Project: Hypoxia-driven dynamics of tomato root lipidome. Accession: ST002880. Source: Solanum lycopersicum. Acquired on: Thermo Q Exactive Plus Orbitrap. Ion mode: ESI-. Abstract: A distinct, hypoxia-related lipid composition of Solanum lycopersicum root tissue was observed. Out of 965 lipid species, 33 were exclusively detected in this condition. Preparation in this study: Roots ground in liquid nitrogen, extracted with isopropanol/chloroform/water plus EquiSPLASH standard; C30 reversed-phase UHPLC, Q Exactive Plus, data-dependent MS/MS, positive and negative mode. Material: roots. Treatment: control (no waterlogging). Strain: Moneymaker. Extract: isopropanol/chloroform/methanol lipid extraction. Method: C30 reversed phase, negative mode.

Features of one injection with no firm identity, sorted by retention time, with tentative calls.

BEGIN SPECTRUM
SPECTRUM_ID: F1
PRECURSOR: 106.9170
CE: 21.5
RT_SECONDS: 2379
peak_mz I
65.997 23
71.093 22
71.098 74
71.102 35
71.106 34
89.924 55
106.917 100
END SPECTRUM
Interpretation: Likely inorganic or metal-containing ion. A better scan would help confirm this. (p = 0.78)

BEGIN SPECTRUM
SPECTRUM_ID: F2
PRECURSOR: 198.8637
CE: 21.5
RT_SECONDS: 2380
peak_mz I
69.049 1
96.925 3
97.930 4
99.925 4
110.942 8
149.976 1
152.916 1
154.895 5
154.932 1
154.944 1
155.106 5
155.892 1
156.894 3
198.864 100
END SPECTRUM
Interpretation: Likely inorganic or metal-containing ion. (p = 0.80)

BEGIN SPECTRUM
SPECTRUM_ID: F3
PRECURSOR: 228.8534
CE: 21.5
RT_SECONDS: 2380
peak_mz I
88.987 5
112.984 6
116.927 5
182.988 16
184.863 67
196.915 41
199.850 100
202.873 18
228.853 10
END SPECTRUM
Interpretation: Likely inorganic or metal-containing ion. (p = 0.80)

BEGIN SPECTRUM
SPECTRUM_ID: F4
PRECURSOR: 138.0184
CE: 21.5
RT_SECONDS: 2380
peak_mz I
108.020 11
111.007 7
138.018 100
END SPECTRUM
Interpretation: Likely inorganic or metal-containing ion. A better scan would help confirm this. (p = 0.78)

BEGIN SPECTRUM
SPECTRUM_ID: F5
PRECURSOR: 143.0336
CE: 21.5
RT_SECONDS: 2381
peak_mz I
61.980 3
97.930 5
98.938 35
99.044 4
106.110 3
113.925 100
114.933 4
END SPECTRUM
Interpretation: Likely inorganic or metal-containing ion. (p = 0.80) The spectrum may be mixed.

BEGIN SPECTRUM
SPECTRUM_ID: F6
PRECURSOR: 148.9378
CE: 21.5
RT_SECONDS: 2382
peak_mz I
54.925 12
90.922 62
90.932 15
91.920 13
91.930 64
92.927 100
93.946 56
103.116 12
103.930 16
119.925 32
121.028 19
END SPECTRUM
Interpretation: Likely inorganic or metal-containing ion. (p = 0.80) The spectrum may be mixed.

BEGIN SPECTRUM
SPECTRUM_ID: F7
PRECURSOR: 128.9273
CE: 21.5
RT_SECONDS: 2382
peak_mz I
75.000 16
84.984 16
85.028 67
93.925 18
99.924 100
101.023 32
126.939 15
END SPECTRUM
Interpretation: Likely inorganic or metal-containing ion. A better scan would help confirm this. (p = 0.78) The spectrum may be mixed.

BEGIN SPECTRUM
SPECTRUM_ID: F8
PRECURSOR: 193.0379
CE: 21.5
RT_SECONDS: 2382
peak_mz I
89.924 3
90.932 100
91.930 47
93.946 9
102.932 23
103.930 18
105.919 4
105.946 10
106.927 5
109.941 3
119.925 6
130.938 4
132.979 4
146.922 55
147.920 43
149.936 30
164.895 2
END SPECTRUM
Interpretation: Likely inorganic or metal-containing ion. (p = 0.80) The spectrum may be mixed.

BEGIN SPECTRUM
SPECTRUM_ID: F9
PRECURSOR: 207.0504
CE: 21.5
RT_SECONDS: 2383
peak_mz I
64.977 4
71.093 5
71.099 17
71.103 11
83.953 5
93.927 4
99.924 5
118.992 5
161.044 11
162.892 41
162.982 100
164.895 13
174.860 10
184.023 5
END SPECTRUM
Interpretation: Likely inorganic or metal-containing ion. (p = 0.80) The spectrum may be mixed.

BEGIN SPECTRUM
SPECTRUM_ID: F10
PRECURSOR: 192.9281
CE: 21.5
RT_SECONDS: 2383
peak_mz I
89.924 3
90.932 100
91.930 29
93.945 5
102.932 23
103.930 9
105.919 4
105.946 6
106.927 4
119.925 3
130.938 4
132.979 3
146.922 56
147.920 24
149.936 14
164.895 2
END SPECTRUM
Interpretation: Likely inorganic or metal-containing ion. (p = 0.80)

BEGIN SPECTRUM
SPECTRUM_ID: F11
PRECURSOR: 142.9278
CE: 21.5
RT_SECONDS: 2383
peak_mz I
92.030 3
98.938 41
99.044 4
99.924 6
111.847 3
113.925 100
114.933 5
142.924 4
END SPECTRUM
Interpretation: Likely inorganic or metal-containing ion. (p = 0.80)

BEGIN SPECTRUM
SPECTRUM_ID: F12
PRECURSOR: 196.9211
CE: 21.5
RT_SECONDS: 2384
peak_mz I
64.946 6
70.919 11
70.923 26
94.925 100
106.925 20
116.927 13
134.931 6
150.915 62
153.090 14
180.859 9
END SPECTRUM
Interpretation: Likely inorganic or metal-containing ion. A better scan would help confirm this. (p = 0.78)

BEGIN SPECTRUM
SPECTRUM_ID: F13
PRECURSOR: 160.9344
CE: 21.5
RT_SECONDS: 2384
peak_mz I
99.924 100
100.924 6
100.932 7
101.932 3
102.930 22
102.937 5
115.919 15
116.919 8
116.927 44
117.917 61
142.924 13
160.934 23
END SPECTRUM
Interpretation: Likely inorganic or metal-containing ion. (p = 0.80) The spectrum may be mixed.

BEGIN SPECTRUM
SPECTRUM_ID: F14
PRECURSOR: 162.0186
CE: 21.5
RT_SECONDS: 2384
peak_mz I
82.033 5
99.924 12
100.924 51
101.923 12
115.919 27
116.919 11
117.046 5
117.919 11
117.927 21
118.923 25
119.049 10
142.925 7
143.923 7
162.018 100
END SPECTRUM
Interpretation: Likely inorganic or metal-containing ion. (p = 0.80) The spectrum may be mixed.

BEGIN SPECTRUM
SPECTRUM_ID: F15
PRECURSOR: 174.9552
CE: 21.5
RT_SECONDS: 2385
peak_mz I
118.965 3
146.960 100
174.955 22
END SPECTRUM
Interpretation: Likely inorganic or metal-containing ion. A better scan would help confirm this. (p = 0.78)

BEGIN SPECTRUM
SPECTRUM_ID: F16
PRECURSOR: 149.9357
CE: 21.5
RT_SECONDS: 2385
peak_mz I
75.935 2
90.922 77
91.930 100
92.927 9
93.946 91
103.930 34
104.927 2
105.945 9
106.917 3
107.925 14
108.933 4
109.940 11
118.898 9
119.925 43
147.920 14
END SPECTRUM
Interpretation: Likely inorganic or metal-containing ion. (p = 0.80)

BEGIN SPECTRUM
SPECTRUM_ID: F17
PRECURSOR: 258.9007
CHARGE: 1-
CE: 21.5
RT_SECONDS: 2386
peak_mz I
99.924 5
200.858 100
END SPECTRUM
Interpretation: Likely inorganic or metal-containing ion. A better scan would help confirm this. (p = 0.78)

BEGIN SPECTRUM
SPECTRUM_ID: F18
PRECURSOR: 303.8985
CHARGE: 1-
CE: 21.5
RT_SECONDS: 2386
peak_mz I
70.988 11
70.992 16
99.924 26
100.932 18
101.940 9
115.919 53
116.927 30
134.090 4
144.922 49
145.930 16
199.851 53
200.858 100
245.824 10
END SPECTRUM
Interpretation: Likely inorganic or metal-containing ion. (p = 0.80)

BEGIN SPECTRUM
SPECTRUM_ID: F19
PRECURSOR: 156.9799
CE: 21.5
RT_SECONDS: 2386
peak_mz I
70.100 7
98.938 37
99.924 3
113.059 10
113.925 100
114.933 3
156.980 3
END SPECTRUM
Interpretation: Likely inorganic or metal-containing ion. (p = 0.80)
